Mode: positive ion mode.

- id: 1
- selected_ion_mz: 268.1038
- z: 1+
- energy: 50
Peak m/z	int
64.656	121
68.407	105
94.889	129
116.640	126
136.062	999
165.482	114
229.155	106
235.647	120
Tentative composition C10H14N5O4+. Eluted at 409 s.
Possible structures for C10H13N5O4 [M+H]+ (probability): 2-(hydroxymethyl)-5-(2-imino-1H-purin-9-yl)oxolane-3,4-diol, N=c1nc2c(c[nH]1)ncn2C1OC(CO)C(O)C1O, p=15%; Adenosine, Nc1ncnc2c1ncn2C1OC(CO)C(O)C1O, p=5%; 2-(6-aminopurin-9-yl)oxane-3,4,5-triol, Nc1ncnc2c1ncn2C1OCC(O)C(O)C1O, p=4%; none of these, p=76%
Assigned peaks: 136.062 C5H6N5+ (loss of C5H8O4)

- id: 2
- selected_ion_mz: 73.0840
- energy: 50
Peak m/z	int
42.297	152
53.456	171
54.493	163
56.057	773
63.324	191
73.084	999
The ion is C4H10N+. What was isolated is the M+1 isotope of that ion. Eluted at 409 s.

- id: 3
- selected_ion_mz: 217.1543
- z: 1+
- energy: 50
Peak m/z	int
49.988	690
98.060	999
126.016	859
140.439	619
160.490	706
Tentative composition C10H21N2O3+. Some main peaks are unassigned, so the spectrum may be mixed. Eluted at 409 s.

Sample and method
Mass spectrometer: Thermo Orbitrap Exploris 240
Sample: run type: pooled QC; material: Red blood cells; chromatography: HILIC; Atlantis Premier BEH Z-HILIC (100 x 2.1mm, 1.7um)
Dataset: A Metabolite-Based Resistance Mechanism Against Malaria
